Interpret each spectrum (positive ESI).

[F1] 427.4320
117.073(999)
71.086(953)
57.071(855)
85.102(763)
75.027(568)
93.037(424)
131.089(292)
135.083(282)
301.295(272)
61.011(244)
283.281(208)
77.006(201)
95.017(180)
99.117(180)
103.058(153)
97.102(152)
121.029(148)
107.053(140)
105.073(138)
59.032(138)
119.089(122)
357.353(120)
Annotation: Fragments with one fitting formula: 99.117 C7H15+, 97.102 C7H13+, 85.102 C6H13+, 71.086 C5H11+. Elutes at 836 s. Energy setting: 30.

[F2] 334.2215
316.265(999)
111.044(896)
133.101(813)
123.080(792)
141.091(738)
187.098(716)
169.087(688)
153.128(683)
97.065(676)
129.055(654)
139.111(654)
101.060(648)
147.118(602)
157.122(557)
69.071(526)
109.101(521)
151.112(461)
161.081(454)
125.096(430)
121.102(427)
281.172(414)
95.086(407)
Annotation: Likely formula C16H28O6 ([M+NH4]+, ion C16H32NO6+). Elutes at 838 s. Energy setting: 30.
Annotated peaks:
69.071 = C5H9+
95.086 = C7H11+
97.065 = C6H9O+
101.060 = C5H9O2+
109.101 = C8H13+
111.044 = C6H7O2+
121.102 = C9H13+
123.080 = C8H11O+
125.096 = C8H13O+
129.055 = C6H9O3+
133.101 = C10H13+
141.091 = C8H13O2+
147.118 = C11H15+
151.112 = C10H15O+
153.128 = C10H17O+
157.122 = C9H17O2+
161.081 = C7H13O4+
169.087 = C9H13O3+

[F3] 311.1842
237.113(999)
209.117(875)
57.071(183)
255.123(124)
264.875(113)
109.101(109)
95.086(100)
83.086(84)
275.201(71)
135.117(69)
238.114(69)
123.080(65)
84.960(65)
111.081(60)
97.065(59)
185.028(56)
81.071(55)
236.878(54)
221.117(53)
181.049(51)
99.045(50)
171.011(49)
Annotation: Likely formula C17H26O5 ([M+H]+, ion C17H27O5+). Elutes at 837 s. Energy setting: 30.
Annotated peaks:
57.071 = C4H9+
81.071 = C6H9+
83.086 = C6H11+
95.086 = C7H11+
97.065 = C6H9O+
99.045 = C5H7O2+
109.101 = C8H13+
111.081 = C7H11O+
123.080 = C8H11O+
135.117 = C10H15+
181.049 = C9H9O4+
221.117 = C13H17O3+ (C4H10O2 lost)
237.113 = C13H17O4+ (C4H10O lost)
255.123 = C13H19O5+ (C4H8 lost)

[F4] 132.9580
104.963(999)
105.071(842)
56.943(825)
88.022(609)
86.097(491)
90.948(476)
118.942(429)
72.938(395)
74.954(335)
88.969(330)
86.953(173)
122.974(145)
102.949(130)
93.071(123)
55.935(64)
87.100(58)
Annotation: Reads as inorganic or metal-containing ion. Elutes at 836 s. Energy setting: 30.

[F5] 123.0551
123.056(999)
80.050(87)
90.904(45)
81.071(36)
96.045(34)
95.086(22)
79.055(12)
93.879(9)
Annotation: Likely Nicotinamide, NC(=O)c1cccnc1 (C6H6N2O, [M+H]+). Elutes at 840 s. Energy setting: 30.

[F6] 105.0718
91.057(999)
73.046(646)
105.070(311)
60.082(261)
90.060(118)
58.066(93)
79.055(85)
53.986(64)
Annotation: Losses from the precursor: CH4O to 73.046. Fragments with one fitting formula: 79.055 C6H7+. Elutes at 840 s. Energy setting: 30.

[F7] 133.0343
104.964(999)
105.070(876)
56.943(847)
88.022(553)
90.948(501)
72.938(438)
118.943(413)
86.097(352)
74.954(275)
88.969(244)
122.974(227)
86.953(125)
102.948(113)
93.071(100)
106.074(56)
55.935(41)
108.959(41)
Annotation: Reads as inorganic or metal-containing ion. Elutes at 841 s. Energy setting: 30.

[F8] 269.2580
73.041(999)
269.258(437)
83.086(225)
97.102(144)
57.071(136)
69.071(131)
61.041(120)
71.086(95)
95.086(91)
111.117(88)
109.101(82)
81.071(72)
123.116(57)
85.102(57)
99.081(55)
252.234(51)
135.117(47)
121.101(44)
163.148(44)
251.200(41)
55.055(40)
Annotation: Likely formula C16H32N2O ([M+H]+, ion C16H33N2O+). Elutes at 832 s. Energy setting: 30.
Annotated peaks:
55.055 = C4H7+
57.071 = C4H9+
69.071 = C5H9+
71.086 = C5H11+
73.041 = C2H5N2O+
81.071 = C6H9+
83.086 = C6H11+
85.102 = C6H13+
95.086 = C7H11+
97.102 = C7H13+
99.081 = C6H11O+
109.101 = C8H13+
111.117 = C8H15+
121.101 = C9H13+
123.116 = C9H15+
135.117 = C10H15+
269.258 = precursor

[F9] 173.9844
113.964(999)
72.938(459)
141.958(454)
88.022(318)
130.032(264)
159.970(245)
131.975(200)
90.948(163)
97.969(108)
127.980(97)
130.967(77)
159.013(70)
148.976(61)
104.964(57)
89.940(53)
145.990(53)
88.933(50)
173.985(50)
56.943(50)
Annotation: Reads as inorganic or metal-containing ion. Elutes at 834 s. Energy setting: 30.

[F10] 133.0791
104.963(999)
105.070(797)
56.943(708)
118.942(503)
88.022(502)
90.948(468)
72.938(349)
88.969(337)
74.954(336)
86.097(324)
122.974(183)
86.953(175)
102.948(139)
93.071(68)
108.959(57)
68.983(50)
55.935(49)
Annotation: Ion formula probably C5H13N2S+. Much of the strong signal is not assigned to this ion. The spectrum may be mixed. Elutes at 841 s. Energy setting: 30.

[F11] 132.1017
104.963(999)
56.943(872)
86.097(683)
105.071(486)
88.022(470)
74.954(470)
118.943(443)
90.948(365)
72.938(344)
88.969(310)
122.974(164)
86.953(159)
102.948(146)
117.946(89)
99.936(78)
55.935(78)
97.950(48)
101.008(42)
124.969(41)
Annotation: Ion formula C6H14NO2+; adduct and structure open. Much of the strong signal is not assigned to this ion. Elutes at 835 s. Energy setting: 30.

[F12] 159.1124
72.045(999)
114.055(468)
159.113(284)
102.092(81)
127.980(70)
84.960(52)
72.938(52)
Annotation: Tentatively N,N-dimethylmorpholine-4-carboxamide, CN(C)C(=O)N1CCOCC1 (C7H14N2O2, [M+H]+). Elutes at 835 s. Energy setting: 30.
Candidates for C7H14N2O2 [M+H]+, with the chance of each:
N,N-dimethylmorpholine-4-carboxamide, CN(C)C(=O)N1CCOCC1 (55%)
other (45%)
Annotated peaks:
72.045 = C3H6NO+ (C4H9NO lost)
102.092 = C5H12NO+ (C2H3NO lost)
114.055 = C5H8NO2+ (C2H7N lost)
159.113 = precursor

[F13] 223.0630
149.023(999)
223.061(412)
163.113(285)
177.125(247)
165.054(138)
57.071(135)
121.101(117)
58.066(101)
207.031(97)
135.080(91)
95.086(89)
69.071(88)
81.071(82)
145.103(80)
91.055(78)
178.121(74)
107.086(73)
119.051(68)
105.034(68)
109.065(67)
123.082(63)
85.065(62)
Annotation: Reads as calcium adduct ion (CaC5H16N4OCl+). Elutes at 838 s. Energy setting: 30.

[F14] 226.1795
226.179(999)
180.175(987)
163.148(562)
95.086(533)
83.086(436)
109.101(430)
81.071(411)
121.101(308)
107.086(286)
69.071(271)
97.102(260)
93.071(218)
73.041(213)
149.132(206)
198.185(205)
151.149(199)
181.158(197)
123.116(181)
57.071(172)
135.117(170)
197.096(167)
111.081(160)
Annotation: Candidate ion formulas, none certain: C13H24NO2+ (score 0.92, explains 56%). If right, neutral C13H23NO2, [M+H]+. If C13H24NO2+: fragment formulas: 180.175 C12H22N+, 163.148 C12H19+, 151.149 C11H19+, 149.132 C11H17+, 135.117 C10H15+, 123.116 C9H15+, 121.101 C9H13+, 111.081 C7H11O+, 109.101 C8H13+, 107.086 C8H11+, 97.102 C7H13+, 95.086 C7H11+, 93.071 C7H9+, 83.086 C6H11+, 81.071 C6H9+, 69.071 C5H9+, 57.071 C4H9+. Losses from the precursor: CO to 198.185, CH3NO to 181.158, CH2O2 to 180.175, C2H5NO2 to 151.149. Elutes at 838 s. Energy setting: 30.

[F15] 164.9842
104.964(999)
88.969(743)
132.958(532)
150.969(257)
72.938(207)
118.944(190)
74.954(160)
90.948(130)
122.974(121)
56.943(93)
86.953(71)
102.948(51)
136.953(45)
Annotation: Reads as inorganic or metal-containing ion. Elutes at 833 s. Energy setting: 30.

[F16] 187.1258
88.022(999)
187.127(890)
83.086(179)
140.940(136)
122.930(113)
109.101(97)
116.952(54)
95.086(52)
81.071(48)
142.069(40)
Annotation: Tentatively 3-cyclohexyl-1,1-dimethylthiourea, CN(C)C(=S)NC1CCCCC1 (C9H18N2S, [M+H]+). Elutes at 837 s. Energy setting: 30.
Candidates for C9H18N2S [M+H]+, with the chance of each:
3-cyclohexyl-1,1-dimethylthiourea, CN(C)C(=S)NC1CCCCC1 (61%)
other (39%)
Annotated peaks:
81.071 = C6H9+
83.086 = C6H11+
88.022 = C3H6NS+ (C6H13N lost)
95.086 = C7H11+ (C2H8N2S lost)
109.101 = C8H13+ (CH6N2S lost)
142.069 = C7H12NS+ (C2H7N lost)
187.127 = precursor

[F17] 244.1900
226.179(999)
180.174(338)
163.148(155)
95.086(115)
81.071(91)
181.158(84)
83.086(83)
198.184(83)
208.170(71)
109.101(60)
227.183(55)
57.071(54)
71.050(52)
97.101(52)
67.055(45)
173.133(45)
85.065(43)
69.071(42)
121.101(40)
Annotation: Likely formula C13H25NO3 ([M+H]+, ion C13H26NO3+). Elutes at 839 s. Energy setting: 30.

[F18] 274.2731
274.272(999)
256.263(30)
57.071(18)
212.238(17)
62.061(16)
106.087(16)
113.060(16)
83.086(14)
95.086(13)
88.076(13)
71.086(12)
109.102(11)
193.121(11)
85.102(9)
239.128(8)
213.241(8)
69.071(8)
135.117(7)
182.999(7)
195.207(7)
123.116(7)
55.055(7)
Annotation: Losses from the precursor: H2O to 256.263. Fragments with one fitting formula: 106.087 C4H12NO2+, 88.076 C4H10NO+, 85.102 C6H13+, 71.086 C5H11+, 69.071 C5H9+. Elutes at 842 s. Energy setting: 30.

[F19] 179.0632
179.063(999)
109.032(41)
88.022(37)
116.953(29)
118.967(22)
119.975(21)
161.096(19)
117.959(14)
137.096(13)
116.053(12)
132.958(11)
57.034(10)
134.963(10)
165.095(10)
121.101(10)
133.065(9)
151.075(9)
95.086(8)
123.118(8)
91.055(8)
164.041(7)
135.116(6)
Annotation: Fragments with one fitting formula: 91.055 C7H7+. Possible markers: 91.055 (benzyl or tropylium). Elutes at 840 s. Energy setting: 30.

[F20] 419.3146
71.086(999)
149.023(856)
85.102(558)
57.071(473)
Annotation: Fragments with one fitting formula: 85.102 C6H13+, 71.086 C5H11+. Elutes at 836 s. Energy setting: 30.

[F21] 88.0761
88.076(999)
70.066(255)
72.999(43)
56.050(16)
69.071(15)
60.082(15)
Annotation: Losses from the precursor: H2O to 70.066. Fragments with one fitting formula: 56.050 C3H6N+. Elutes at 835 s. Energy setting: 30.

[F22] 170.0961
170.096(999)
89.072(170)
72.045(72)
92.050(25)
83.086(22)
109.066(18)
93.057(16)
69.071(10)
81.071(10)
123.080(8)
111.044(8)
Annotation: Ion formula C12H12N+; adduct and structure open. Elutes at 834 s. Energy setting: 30.

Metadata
Organism or sample type: Homo sapiens
Mass spectrometer: Agilent 6545 QTOF
This injection: strain: MDA-MB-231; extract: 80% methanol; material: breast cancer cells; genotype: control (empty vector); chromatography: Reversed phase; Agilent InfityLab Poroshell 120 SB-C18 (100 x 2.1mm, 2.7um)
Study: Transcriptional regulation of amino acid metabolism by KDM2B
